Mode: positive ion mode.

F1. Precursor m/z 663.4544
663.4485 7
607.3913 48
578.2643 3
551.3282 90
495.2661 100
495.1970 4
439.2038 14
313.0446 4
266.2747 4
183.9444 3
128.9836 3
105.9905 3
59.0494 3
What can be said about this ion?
[M+H]+ of C42H63O4P, probably Tris(2,4-di-tert-butylphenyl)phosphate, CC(C)(C)c1ccc(OP(=O)(Oc2ccc(C(C)(C)C)cc2C(C)(C)C)Oc2ccc(C(C)(C)C)cc2C(C)(C)C)c(C(C)(C)C)c1. Likely class: Organic phosphoric acids and derivatives. (p = 0.79).
Peak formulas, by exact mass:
439.2038: C26H32O4P+
495.2661: C30H40O4P+
551.3282: C34H48O4P+
607.3913: C38H56O4P+ (loss of C4H8)
663.4485: C42H64O4P+ (precursor)
Candidates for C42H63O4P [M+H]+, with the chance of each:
Tris(2,4-di-tert-butylphenyl)phosphate, CC(C)(C)c1ccc(OP(=O)(Oc2ccc(C(C)(C)C)cc2C(C)(C)C)Oc2ccc(C(C)(C)C)cc2C(C)(C)C)c(C(C)(C)C)c1 0.79
tris(3,5-ditert-butylphenyl) phosphate, CC(C)(C)c1cc(OP(=O)(Oc2cc(C(C)(C)C)cc(C(C)(C)C)c2)Oc2cc(C(C)(C)C)cc(C(C)(C)C)c2)cc(C(C)(C)C)c1 0.04
something else 0.17

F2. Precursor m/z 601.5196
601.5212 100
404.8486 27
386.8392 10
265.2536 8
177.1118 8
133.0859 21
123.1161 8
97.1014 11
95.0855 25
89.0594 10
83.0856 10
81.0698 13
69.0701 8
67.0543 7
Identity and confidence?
Low-mass fragments fit 133.0859 C6H13O3+, 97.1014 C7H13+, 95.0855 C7H11+, 89.0594 C4H9O2+, 83.0856 C6H11+, 81.0698 C6H9+, 69.0701 C5H9+, 67.0543 C5H7+. Possible markers: 133.0859 (polyethylene glycol unit), 89.0594 (polyethylene glycol unit). Formula: undetermined. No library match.

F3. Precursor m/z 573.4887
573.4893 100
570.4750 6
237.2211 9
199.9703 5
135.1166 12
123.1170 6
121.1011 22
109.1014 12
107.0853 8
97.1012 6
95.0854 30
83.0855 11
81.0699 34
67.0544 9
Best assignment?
Best ion formula, uncertain: C37H65O4+. The call may need more than this one scan. (p = 0.58).
Peak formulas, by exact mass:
67.0544: C5H7+
81.0699: C6H9+
83.0855: C6H11+
95.0854: C7H11+
97.1012: C7H13+
107.0853: C8H11+
109.1014: C8H13+
121.1011: C9H13+
123.1170: C9H15+
135.1166: C10H15+
237.2211: C16H29O+
573.4893: C37H65O4+ (precursor)

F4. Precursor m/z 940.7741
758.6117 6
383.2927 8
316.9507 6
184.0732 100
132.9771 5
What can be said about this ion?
Likely the lipid PE 50:2 (C55H106NO8P, [M+H]+). (p = 0.81).
Peak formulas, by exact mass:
184.0732: C5H15NO4P+
383.2927: C19H44O5P+

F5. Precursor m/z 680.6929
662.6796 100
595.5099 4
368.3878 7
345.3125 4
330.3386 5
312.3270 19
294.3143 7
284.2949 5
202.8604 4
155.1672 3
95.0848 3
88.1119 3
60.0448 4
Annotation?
Likely the lipid Cer 44:0;O2 (C44H89NO3, [M+H]+). (p = 0.74).
Peak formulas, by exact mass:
284.2949: C18H38NO+
294.3143: C20H40N+
312.3270: C20H42NO+
368.3878: C24H50NO+
662.6796: C44H88NO2+ (loss of H2O)

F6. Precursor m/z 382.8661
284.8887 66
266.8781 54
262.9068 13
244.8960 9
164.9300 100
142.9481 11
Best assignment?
Reads as inorganic or metal-containing ion. (p = 0.80).

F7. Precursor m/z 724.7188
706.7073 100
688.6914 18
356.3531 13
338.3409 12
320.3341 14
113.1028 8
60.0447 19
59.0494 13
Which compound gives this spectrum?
A weak lead: Cer 46:0;O3, C46H93NO4, [M+H]+. (p = 0.57).
Peak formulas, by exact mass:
59.0494: C3H7O+
60.0447: C2H6NO+
338.3409: C22H44NO+
356.3531: C22H46NO2+
706.7073: C46H92NO3+ (loss of H2O)

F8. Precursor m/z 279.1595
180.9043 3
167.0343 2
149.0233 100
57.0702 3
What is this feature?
Likely formula C16H22O4 ([M+H]+, ion C16H23O4+). Likely class: Benzene and substituted derivatives. (p = 0.77).
Peak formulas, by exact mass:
149.0233: C8H5O3+
Candidates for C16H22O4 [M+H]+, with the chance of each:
Diisobutyl phthalate, CC(C)COC(=O)c1ccccc1C(=O)OCC(C)C 0.27
Dibutyl phthalate, CCCCOC(=O)c1ccccc1C(=O)OCCCC 0.09
Octyl hydrogen phthalate, CCCCCCCCOC(=O)c1ccccc1C(=O)O 0.07
something else 0.57

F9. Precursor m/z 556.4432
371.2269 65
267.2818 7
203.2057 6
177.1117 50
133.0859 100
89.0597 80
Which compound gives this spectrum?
[M+NH4]+ of C28H58O9; probably Octaethylene glycol monododecyl ether, CCCCCCCCCCCCOCCOCCOCCOCCOCCOCCOCCOCCO or a near isomer. (p = 0.75).
Peak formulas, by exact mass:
89.0597: C4H9O2+
133.0859: C6H13O3+
177.1117: C8H17O4+
371.2269: C16H35O9+
Candidates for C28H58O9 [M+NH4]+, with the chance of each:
Octaethylene glycol monododecyl ether, CCCCCCCCCCCCOCCOCCOCCOCCOCCOCCOCCOCCO 0.75
something else 0.25

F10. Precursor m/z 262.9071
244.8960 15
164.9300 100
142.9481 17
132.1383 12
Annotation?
Reads as inorganic or metal-containing ion. (p = 0.80).

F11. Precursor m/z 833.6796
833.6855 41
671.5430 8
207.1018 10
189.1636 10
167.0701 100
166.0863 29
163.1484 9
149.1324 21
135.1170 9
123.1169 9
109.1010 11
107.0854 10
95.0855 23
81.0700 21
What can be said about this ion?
Low-mass fragments fit 163.1484 C12H19+, 149.1324 C11H17+, 135.1170 C10H15+, 123.1169 C9H15+, 109.1010 C8H13+, 107.0854 C8H11+, 95.0855 C7H11+, 81.0700 C6H9+. Formula: undetermined. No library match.

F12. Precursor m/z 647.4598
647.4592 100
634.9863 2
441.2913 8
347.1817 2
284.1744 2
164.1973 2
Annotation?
[M+H]+ of C42H63O3P; best candidate, uncertain: Irgafos 168, CC(C)(C)c1ccc(OP(Oc2ccc(C(C)(C)C)cc2C(C)(C)C)Oc2ccc(C(C)(C)C)cc2C(C)(C)C)c(C(C)(C)C)c1.

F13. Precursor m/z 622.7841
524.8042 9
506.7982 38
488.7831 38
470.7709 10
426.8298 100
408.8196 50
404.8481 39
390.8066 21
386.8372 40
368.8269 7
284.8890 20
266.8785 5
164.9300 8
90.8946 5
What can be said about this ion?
Reads as inorganic or metal-containing ion. (p = 0.80).

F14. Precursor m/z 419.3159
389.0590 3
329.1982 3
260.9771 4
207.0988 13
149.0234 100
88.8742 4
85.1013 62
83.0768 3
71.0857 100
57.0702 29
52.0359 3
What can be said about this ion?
Formula candidates: C26H43O4+ (score 0.89, explains 70%). Top candidate: [M+H]+ of C26H42O4. If C26H43O4+: fragments: 149.0234 C8H5O3+, 85.1013 C6H13+, 71.0857 C5H11+, 57.0702 C4H9+. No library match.

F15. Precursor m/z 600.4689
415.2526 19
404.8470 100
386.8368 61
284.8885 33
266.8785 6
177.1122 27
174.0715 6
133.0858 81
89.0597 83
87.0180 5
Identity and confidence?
[M+NH4]+ of C30H62O10; probably Polidocanol, CCCCCCCCCCCCOCCOCCOCCOCCOCCOCCOCCOCCOCCO or a near isomer. Likely class: Organooxygen compounds. (p = 0.88).
Peak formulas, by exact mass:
89.0597: C4H9O2+
133.0858: C6H13O3+
177.1122: C8H17O4+
415.2526: C18H39O10+
Candidates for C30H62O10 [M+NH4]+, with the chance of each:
Polidocanol, CCCCCCCCCCCCOCCOCCOCCOCCOCCOCCOCCOCCOCCO 0.88
something else 0.12

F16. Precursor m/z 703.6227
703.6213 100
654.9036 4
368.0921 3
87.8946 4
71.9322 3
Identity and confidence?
The ion is C43H84NaO5+. Another ion of the same compound would help confirm this.

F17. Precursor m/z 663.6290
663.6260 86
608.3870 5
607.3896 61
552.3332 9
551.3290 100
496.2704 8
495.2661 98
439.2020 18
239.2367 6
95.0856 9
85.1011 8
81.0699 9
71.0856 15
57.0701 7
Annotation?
Low-mass fragments fit 95.0856 C7H11+, 85.1011 C6H13+, 81.0699 C6H9+, 71.0856 C5H11+, 57.0701 C4H9+. Formula: undetermined. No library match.

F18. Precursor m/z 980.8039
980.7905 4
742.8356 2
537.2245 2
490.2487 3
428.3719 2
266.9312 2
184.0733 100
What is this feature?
Likely the lipid PC 50:3 (C58H110NO8P, [M+H]+). (p = 0.80).
Peak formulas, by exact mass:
184.0733: C5H15NO4P+

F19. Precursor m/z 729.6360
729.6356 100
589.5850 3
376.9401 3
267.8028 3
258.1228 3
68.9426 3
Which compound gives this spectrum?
The ion is C45H86NaO5+. Another ion of the same compound would help confirm this.

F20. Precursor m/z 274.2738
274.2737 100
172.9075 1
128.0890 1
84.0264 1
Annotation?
Best ion formula, uncertain: C16H36NO2+.

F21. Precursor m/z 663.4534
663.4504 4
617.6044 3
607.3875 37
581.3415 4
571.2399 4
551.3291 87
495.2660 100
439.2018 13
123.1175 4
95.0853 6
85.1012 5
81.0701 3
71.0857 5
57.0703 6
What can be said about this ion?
[M+H]+ of C42H63O4P, probably Tris(2,4-di-tert-butylphenyl)phosphate, CC(C)(C)c1ccc(OP(=O)(Oc2ccc(C(C)(C)C)cc2C(C)(C)C)Oc2ccc(C(C)(C)C)cc2C(C)(C)C)c(C(C)(C)C)c1. Likely class: Organic phosphoric acids and derivatives. (p = 0.79).
Peak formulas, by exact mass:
57.0703: C4H9+ (*C(C)(C)C)
71.0857: C5H11+
85.1012: C6H13+
95.0853: C7H11+
439.2018: C26H32O4P+
495.2660: C30H40O4P+
551.3291: C34H48O4P+
663.4504: C42H64O4P+ (precursor)
Candidates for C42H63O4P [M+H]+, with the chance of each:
Tris(2,4-di-tert-butylphenyl)phosphate, CC(C)(C)c1ccc(OP(=O)(Oc2ccc(C(C)(C)C)cc2C(C)(C)C)Oc2ccc(C(C)(C)C)cc2C(C)(C)C)c(C(C)(C)C)c1 0.79
tris(3,5-ditert-butylphenyl) phosphate, CC(C)(C)c1cc(OP(=O)(Oc2cc(C(C)(C)C)cc(C(C)(C)C)c2)Oc2cc(C(C)(C)C)cc(C(C)(C)C)c2)cc(C(C)(C)C)c1 0.04
something else 0.17

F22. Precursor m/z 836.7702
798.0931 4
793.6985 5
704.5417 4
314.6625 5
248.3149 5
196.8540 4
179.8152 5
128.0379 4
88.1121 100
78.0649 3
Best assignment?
Best ion formula, uncertain: C52H102NO6+. (p = 0.71).

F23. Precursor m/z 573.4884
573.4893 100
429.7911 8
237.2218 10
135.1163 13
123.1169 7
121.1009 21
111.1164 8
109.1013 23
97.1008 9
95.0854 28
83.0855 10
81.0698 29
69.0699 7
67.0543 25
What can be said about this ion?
Best ion formula, uncertain: C37H65O4+. The call may need more than this one scan. (p = 0.72).
Peak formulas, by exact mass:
67.0543: C5H7+
69.0699: C5H9+
81.0698: C6H9+
83.0855: C6H11+
95.0854: C7H11+
97.1008: C7H13+
109.1013: C8H13+
111.1164: C8H15+
121.1009: C9H13+
123.1169: C9H15+
135.1163: C10H15+
237.2218: C16H29O+
573.4893: C37H65O4+ (precursor)

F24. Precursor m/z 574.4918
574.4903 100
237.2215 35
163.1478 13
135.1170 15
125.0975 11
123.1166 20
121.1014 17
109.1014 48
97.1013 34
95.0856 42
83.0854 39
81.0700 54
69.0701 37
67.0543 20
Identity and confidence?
Low-mass fragments fit 163.1478 C12H19+, 135.1170 C10H15+, 123.1166 C9H15+, 121.1014 C9H13+, 109.1014 C8H13+, 97.1013 C7H13+, 95.0856 C7H11+, 83.0854 C6H11+, 81.0700 C6H9+, 69.0701 C5H9+, 67.0543 C5H7+. Formula candidates: C35H64N3O3+ (score 0.12, explains 85%). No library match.

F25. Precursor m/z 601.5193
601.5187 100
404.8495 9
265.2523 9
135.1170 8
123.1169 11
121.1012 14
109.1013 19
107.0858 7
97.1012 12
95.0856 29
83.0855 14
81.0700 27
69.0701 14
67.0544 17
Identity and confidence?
Best ion formula, uncertain: C39H69O4+.
Peak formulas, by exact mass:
67.0544: C5H7+
69.0701: C5H9+
81.0700: C6H9+
83.0855: C6H11+
95.0856: C7H11+
97.1012: C7H13+
107.0858: C8H11+
109.1013: C8H13+
121.1012: C9H13+
123.1169: C9H15+
135.1170: C10H15+
265.2523: C18H33O+
601.5187: C39H69O4+ (precursor)

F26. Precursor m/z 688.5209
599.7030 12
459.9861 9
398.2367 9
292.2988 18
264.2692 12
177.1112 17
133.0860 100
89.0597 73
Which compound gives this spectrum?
[M+NH4]+ of C34H70O12; a weak lead is CCCCCCCCCCCCOCCOCCOCCOCCOCCOCCOCCOCCOCCOCCOCCO or something close to it. (p = 0.67).
Peak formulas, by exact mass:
89.0597: C4H9O2+
133.0860: C6H13O3+
177.1112: C8H17O4+
264.2692: C18H34N+
292.2988: C20H38N+
Candidates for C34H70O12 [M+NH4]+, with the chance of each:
CCCCCCCCCCCCOCCOCCOCCOCCOCCOCCOCCOCCOCCOCCOCCO 0.67
something else 0.33

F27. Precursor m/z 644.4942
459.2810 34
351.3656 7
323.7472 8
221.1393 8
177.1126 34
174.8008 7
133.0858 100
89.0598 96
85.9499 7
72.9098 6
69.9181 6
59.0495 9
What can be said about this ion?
Likely formula C32H66O11 ([M+NH4]+, ion C32H70NO11+). Likely class: Organooxygen compounds. (p = 0.88).
Peak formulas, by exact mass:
59.0495: C3H7O+
89.0598: C4H9O2+
133.0858: C6H13O3+
177.1126: C8H17O4+
221.1393: C10H21O5+
459.2810: C20H43O11+
Candidates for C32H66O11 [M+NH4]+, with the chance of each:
CCCCCCCCCCCCOCCOCCOCCOCCOCCOCCOCCOCCOCCOCCO 0.37
CC(C)CC(C)CC(CC(C)C)OCCOCCOCCOCCOCCOCCOCCOCCOCCOCCO 0.06
CCCCCCCCCCC(C)OCCOCCOCCOCCOCCOCCOCCOCCOCCOCCO (in silico) 0.04
something else 0.53

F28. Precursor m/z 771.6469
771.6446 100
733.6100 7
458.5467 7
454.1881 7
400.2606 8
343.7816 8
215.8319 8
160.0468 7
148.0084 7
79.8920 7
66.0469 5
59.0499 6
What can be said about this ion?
The ion is C47H88NaO6+. Another ion of the same compound would help confirm this.

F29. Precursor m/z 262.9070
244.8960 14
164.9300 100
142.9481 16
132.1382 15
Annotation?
Reads as inorganic or metal-containing ion. (p = 0.80).

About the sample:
Organism: Homo sapiens
Acquired on: Thermo Q Exactive Orbitrap
Strain: 22Rv1
Extract: butanol-methanol 1:1
Genotype: THEM6 knockout 1 (CRISPR)
Material: prostate cancer cells
Sample: condition: 22rv1_T6_KO1; chromatography: Reversed phase; Acquity CSH C18 (100 x 2.1mm, 1.7um)
Title: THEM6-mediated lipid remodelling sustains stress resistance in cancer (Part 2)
